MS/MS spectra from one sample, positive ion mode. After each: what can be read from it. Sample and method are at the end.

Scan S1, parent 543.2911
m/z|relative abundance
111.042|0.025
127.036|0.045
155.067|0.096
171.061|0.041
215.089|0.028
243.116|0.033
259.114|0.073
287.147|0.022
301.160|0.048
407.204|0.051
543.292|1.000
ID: Formula candidates: C29H44NaO8+ 0.11. RT = 8.0 min

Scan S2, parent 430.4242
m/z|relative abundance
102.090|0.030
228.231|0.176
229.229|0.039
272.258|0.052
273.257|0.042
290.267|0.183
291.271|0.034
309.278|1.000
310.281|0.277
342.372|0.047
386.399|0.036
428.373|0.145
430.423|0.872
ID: Formula candidates: C26H56NO3+ 0.11. RT = 8.3 min

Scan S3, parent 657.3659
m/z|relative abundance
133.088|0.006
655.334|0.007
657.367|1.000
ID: Composition C28H58NaO15+; not identified further. This ion alone may not settle the call. RT = 4.3 min

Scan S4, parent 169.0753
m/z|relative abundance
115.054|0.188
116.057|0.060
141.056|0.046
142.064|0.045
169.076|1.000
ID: [M+H]+ of C11H8N2; best candidate, uncertain: Norharman, c1ccc2c(c1)[nH]c1cnccc12. RT = 3.8 min.
Annotated peaks: 169.076 precursor | 142.064 C10H8N+ loss of HCN | 115.054 C9H7+ loss of C2H2N2
Ranked candidates for C11H8N2 [M+H]+: Norharman, c1ccc2c(c1)[nH]c1cnccc12 0.52 | 5-Carboline, c1ccc2c(c1)[nH]c1ccncc12 0.04 | other 0.44

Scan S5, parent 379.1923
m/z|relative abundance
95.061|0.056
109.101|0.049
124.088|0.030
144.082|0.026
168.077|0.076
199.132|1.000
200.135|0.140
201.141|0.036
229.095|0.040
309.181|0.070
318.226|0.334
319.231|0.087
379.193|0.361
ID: Losses from the precursor: C6H12O6 to 199.132. Fragments with one fitting formula: 95.061 C5H7N2+. RT = 3.5 min

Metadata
Source given for the study: Homo sapiens
Mass spectrometer: maXis
Sample: health: no asthma; material: child mattress dust
Title: Mattress Dust
Repository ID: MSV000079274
